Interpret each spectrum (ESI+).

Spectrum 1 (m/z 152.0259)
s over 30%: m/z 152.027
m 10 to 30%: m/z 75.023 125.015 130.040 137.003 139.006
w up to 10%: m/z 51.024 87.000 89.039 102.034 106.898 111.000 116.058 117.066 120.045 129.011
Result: Precursor loses HCN to 125.015. Formula: undetermined. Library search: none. Observed at 2.9 min. Collision energy 53.

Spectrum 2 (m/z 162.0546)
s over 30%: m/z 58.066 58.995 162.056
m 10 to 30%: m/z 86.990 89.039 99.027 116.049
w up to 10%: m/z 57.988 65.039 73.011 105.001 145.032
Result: Ion formula probably C9H8NO2+. This spectrum alone may not be enough to confirm it. The spectrum may be mixed. Observed at 2.9 min. Collision energy 53.

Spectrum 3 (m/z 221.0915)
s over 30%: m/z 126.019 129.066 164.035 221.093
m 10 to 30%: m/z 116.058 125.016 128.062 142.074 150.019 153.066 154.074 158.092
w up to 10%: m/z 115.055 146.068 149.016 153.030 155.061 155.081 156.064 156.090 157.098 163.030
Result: Ion formula C13H15ClN+; adduct and structure open. The selected precursor is its M+1 isotope peak. Observed at 2.9 min. Collision energy 53.

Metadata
Organism or sample type: Rattus norvegicus
Instrument: Thermo Q Exactive Orbitrap
Preparation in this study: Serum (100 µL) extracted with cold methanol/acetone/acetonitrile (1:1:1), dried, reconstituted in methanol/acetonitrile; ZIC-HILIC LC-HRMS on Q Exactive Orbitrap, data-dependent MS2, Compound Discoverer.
Sample: material: serum; time: 3 weeks treatment; treatment: fluoxetine; dose: 15 mg/kg/day; health: control (group housed)
Data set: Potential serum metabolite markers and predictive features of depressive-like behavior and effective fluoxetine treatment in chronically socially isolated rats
